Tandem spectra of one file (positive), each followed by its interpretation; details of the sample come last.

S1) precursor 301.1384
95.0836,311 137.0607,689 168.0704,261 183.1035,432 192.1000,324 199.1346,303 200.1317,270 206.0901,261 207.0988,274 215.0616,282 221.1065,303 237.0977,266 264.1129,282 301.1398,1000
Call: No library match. No formula scored well. Fragments with one fitting formula: 137.0607 C8H9O2+. Observed at 1.0 min.

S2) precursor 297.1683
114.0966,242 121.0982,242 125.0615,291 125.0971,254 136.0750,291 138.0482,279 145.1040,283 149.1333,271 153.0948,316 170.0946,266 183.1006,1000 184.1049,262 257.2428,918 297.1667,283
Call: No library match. No formula scored well. Fragments with one fitting formula: 125.0971 C8H13O+. Observed at 1.3 min.

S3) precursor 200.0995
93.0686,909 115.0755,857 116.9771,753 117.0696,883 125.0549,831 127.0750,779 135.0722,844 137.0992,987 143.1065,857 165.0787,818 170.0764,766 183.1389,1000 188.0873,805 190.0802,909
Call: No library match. No formula scored well. Observed at 1.6 min.

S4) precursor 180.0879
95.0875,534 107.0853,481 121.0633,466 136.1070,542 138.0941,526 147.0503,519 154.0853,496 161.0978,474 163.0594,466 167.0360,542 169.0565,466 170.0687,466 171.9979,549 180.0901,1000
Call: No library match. No formula scored well. Fragments with one fitting formula: 107.0853 C8H11+. Observed at 2.1 min.

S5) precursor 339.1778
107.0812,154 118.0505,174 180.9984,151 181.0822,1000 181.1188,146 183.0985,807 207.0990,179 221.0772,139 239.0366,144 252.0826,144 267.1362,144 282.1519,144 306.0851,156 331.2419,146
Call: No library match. No formula scored well. Fragments with one fitting formula: 118.0505 C4H8NO3+, 107.0812 C3H11N2O2+. Observed at 2.1 min.

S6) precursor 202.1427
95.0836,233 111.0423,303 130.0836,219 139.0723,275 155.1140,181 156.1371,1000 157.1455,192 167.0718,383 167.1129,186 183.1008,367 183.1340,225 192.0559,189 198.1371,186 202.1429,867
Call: Tentative composition C10H20NO3+. A better scan would help confirm this. Some main peaks are unassigned, so the spectrum may be mixed. Observed at 2.7 min.

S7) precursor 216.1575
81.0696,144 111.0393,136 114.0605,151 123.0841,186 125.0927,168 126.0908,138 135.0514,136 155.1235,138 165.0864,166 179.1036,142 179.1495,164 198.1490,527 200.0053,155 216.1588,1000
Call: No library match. No formula scored well. Fragments with one fitting formula: 81.0696 C6H9+. Observed at 2.8 min.

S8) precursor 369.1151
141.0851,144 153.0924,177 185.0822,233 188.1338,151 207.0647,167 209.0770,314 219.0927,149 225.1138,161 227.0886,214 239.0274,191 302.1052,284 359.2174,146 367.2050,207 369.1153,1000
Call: Composition C15H22NaO9+; not identified further. This ion alone may not settle the call. Observed at 2.8 min.

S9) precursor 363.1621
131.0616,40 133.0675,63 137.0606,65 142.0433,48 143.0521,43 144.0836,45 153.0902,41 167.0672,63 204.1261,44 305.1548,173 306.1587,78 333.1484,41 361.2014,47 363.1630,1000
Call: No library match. No formula scored well. Fragments with one fitting formula: 137.0606 C8H9O2+. Observed at 3.0 min.

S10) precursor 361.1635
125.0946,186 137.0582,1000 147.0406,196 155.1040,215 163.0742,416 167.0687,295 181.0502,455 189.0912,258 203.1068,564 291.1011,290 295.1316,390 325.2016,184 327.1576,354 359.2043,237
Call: Tentative composition C20H25O6+. A better scan would help confirm this. Observed at 3.4 min.

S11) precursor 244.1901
121.0994,136 141.0940,96 156.1364,138 180.1743,144[C12H22N+ (CH2O2 + H2O lost)] 183.1447,151 191.1011,128 198.1840,1000[C12H24NO+ (CH2O2 lost)] 199.1865,98 205.1290,110 225.1121,97 225.1522,165 226.1393,110 227.1237,117 244.1889,683[precursor]
Call: Tentative composition C13H26NO3+. Likely class: Carboxylic acids and derivatives. Confidence 0.82. Observed at 3.5 min.

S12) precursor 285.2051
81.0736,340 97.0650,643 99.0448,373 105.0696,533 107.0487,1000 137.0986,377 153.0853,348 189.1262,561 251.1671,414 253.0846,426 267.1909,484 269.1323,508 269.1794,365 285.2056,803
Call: Tentative composition C16H29O4+. A better scan would help confirm this. Some main peaks are unassigned, so the spectrum may be mixed. Observed at 3.9 min.

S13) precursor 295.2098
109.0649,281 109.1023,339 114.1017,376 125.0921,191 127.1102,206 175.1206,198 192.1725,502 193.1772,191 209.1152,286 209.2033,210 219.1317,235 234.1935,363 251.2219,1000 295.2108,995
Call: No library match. No formula scored well. Fragments with one fitting formula: 114.1017 C5H12N3+. Observed at 4.0 min.

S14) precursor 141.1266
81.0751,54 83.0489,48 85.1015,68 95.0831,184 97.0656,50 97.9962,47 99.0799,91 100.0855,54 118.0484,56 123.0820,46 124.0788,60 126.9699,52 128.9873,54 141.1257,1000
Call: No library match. No formula scored well. Neutral losses: C3H6 to 99.0799. Fragments with one fitting formula: 97.0656 C6H9O+, 85.1015 C6H13+. Observed at 4.1 min.

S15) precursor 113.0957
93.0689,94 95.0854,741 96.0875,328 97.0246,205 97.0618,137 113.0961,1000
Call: Tentative composition C7H13O+. Observed at 4.2 min.

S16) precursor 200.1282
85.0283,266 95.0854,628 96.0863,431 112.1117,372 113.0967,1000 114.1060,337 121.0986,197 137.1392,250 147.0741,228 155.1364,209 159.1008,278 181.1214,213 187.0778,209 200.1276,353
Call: Composition C10H18NO3+; not identified further. Observed at 4.2 min.

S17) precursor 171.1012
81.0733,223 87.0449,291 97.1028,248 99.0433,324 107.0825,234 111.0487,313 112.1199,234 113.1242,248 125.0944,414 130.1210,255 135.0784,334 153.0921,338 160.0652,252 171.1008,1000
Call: Tentative composition C9H15O3+. Observed at 4.5 min.

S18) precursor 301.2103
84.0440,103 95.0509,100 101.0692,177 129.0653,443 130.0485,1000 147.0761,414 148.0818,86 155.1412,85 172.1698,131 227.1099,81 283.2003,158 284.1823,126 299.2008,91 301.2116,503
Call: Composition C15H29N2O4+; not identified further. A better scan would help confirm this. Observed at 4.6 min.

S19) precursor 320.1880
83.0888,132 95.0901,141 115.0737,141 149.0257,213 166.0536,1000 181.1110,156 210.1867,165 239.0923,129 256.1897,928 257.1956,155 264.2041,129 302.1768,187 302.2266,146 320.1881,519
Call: Tentative composition C15H30NO4S+. Observed at 4.7 min.

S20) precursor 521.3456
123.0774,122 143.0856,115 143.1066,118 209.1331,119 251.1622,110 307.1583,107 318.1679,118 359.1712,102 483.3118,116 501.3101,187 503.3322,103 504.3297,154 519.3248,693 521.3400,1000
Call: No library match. No formula scored well. Neutral losses: H2O to 503.3322. Fragments with one fitting formula: 143.0856 C11H11+. Observed at 4.9 min.

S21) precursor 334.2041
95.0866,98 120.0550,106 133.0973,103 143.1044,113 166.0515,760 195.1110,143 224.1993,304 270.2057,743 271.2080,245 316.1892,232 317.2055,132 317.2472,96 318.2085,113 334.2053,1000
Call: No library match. No formula scored well. Fragments with one fitting formula: 120.0550 C6H6N3+, 95.0866 C7H11+. Observed at 5.0 min.

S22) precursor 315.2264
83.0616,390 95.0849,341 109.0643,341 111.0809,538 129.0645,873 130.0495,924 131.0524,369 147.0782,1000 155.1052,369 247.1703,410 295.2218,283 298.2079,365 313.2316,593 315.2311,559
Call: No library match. No formula scored well. Fragments with one fitting formula: 130.0495 C5H8NO3+, 111.0809 C7H11O+, 95.0849 C7H11+. Observed at 5.0 min.

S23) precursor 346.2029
102.0541,106[C4H8NO2+] 113.0948,87 148.0434,94[C5H10NO2S+] 149.0245,143 157.0988,107 166.0525,477[C5H12NO3S+] 167.0546,114 236.1987,137 249.1870,90[C13H29O2S+ (C4H3NO2 lost)] 282.2060,1000[C16H28NO3+ (CH4OS lost)] 283.2048,206 284.2103,99 328.1815,109 346.2035,671[precursor]
Call: C17H32NO4S+; most likely C17H31NO4S as [M+H]+. No structure assigned. A better scan would help confirm this. Confidence 0.76. Observed at 5.1 min.

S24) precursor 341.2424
84.0444,172[C4H6NO+] 101.0691,309 129.0655,453[C5H9N2O2+] 130.0493,979[C5H8NO3+] 136.1153,164 147.0761,590[C5H11N2O3+] 177.1609,156[C8H21N2O2+] 195.1738,605[C13H23O+] 196.1794,169 305.2053,153 323.2226,217 323.2499,252 324.2259,243 341.2433,1000[precursor]
Call: Tentative composition C18H33N2O4+. A better scan would help confirm this. Confidence 0.80. Observed at 5.3 min.

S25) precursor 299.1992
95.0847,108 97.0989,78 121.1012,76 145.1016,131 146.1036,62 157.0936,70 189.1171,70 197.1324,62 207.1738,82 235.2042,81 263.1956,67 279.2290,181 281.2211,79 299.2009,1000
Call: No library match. No formula scored well. Fragments with one fitting formula: 145.1016 C11H13+, 121.1012 C9H13+, 95.0847 C7H11+. Observed at 5.3 min.

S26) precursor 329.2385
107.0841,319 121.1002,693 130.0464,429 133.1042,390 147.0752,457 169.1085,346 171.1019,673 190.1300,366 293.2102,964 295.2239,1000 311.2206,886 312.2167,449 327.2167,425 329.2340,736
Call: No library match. No formula scored well. Observed at 5.4 min.

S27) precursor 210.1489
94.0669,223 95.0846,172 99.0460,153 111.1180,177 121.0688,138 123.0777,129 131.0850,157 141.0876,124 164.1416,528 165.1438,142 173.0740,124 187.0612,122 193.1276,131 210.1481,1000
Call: Tentative composition C12H20NO2+. This ion alone may not settle the call. Observed at 5.4 min.

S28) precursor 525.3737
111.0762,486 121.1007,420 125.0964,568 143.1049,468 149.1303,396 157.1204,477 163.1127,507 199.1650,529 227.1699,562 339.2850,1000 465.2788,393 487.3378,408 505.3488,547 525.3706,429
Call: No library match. No formula scored well. Fragments with one fitting formula: 163.1127 C11H15O+, 121.1007 C9H13+. Observed at 6.0 min.

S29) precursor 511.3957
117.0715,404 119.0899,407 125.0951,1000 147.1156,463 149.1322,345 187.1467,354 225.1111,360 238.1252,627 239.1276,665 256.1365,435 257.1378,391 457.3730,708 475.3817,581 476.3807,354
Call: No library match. No formula scored well. Fragments with one fitting formula: 149.1322 C11H17+. Observed at 6.1 min.

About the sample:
Listed for the study as a whole: Homo sapiens, environmental samples
Acquired on: maXis
Preparation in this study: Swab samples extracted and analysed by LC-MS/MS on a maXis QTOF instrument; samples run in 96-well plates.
This injection: material: house wall surface
Study: Amazon skin and environmental samples
Accession: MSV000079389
